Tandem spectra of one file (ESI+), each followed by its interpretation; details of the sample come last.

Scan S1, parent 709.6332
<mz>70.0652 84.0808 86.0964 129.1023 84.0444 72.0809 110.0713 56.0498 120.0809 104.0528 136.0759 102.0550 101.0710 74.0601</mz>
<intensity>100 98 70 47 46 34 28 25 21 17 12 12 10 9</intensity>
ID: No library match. No formula scored well. By mass alone: 136.0759 C8H10NO+, 129.1023 C6H13N2O+, 120.0809 C8H10N+, 110.0713 C5H8N3+, 102.0550 C4H8NO2+, 101.0710 C4H9N2O+, 86.0964 C5H12N+, 84.0808 C5H10N+, 84.0444 C4H6NO+, 74.0601 C3H8NO+, 72.0809 C4H10N+, 70.0652 C4H8N+, 56.0498 C3H6N+. Often a marker: 120.0809 (phenylalanine immonium), 110.0713 (histidine immonium), 86.0964 (leucine or isoleucine immonium); isomers are possible. Eluted at 361 s.

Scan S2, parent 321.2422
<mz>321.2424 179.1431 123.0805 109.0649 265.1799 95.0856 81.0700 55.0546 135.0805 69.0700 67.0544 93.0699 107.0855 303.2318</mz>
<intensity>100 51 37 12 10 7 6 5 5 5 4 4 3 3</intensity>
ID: Tentatively the lipid FA 20:4;O (C20H32O3, [M+H]+). Confidence 0.52. Eluted at 179 s.
Peaks:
m/z 55.0546 C4H7+
m/z 67.0544 C5H7+
m/z 69.0700 C5H9+
m/z 81.0700 C6H9+
m/z 93.0699 C7H9+
m/z 95.0856 C7H11+
m/z 107.0855 C8H11+
m/z 109.0649 C7H9O+
m/z 123.0805 C8H11O+
m/z 135.0805 C9H11O+
m/z 179.1431 C12H19O+
m/z 265.1799 C16H25O3+ (C4H8 lost)
m/z 303.2318 C20H31O2+ (H2O lost)
m/z 321.2424 precursor

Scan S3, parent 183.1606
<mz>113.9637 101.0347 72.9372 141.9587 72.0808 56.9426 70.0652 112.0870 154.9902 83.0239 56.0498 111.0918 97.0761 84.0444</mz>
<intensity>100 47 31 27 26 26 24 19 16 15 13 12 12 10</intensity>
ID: Tentative composition C9H19N4+. Some main peaks are unassigned, so the spectrum may be mixed. Eluted at 291 s.

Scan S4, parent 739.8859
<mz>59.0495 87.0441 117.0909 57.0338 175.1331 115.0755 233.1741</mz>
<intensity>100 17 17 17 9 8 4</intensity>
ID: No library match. No formula scored well. By mass alone: 117.0909 C6H13O2+, 115.0755 C6H11O2+, 87.0441 C4H7O2+, 59.0495 C3H7O+, 57.0338 C3H5O+. Eluted at 301 s.

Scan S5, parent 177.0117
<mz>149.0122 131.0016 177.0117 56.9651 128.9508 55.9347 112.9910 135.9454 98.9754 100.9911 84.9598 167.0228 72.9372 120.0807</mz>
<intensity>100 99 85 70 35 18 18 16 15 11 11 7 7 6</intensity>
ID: The ion is C8H5N2OS+. May be an in-source fragment. Some main peaks are unassigned, so the spectrum may be mixed. Eluted at 107 s.

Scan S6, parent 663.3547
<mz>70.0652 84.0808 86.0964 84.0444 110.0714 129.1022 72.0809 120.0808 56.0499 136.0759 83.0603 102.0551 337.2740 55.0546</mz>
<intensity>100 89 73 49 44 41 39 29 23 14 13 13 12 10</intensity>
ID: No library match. No formula scored well. By mass alone: 136.0759 C8H10NO+, 129.1022 C6H13N2O+, 120.0808 C8H10N+, 110.0714 C5H8N3+, 102.0551 C4H8NO2+, 86.0964 C5H12N+, 84.0808 C5H10N+, 84.0444 C4H6NO+, 83.0603 C4H7N2+, 72.0809 C4H10N+, 70.0652 C4H8N+, 56.0499 C3H6N+, 55.0546 C4H7+. Often a marker: 120.0808 (phenylalanine immonium), 110.0714 (histidine immonium), 86.0964 (leucine or isoleucine immonium); isomers are possible. Eluted at 363 s.

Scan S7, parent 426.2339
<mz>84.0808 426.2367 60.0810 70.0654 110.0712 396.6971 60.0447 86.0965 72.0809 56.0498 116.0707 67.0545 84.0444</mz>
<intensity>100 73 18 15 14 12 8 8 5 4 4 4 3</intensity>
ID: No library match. Candidate ion formulas, none certain: C18H36NO10+ 0.59. By mass alone: 86.0965 C5H12N+, 84.0808 C5H10N+, 70.0654 C4H8N+, 60.0810 C3H10N+, 60.0447 C2H6NO+. Often a marker: 84.0808 (lysine or pipecolate immonium), 70.0654 (proline immonium); isomers are possible. Eluted at 114 s.

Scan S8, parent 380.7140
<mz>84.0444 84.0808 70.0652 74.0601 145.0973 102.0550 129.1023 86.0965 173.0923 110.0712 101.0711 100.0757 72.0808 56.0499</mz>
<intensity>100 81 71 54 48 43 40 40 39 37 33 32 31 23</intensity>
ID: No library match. No formula scored well. By mass alone: 173.0923 C7H13N2O3+, 145.0973 C6H13N2O2+, 129.1023 C6H13N2O+, 110.0712 C5H8N3+, 102.0550 C4H8NO2+, 101.0711 C4H9N2O+, 100.0757 C5H10NO+, 86.0965 C5H12N+, 84.0808 C5H10N+, 84.0444 C4H6NO+, 74.0601 C3H8NO+, 72.0808 C4H10N+, 70.0652 C4H8N+, 56.0499 C3H6N+. Often a marker: 110.0712 (histidine immonium), 86.0965 (leucine or isoleucine immonium), 84.0808 (lysine or pipecolate immonium); isomers are possible. Eluted at 62 s.

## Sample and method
Organism: Mus musculus
Acquired on: Q Exactive
Sample: time: 89 days post infection; distance from anus: 15 cm; treatment: Trypanosoma cruzi infection; material: small intestine tissue; health: Chagas disease; method: C8 reverse phase, positive mode, Q Exactive ddMS2; setting: ileum
Title: Mice GIMap Small-Intestine Positive
MassIVE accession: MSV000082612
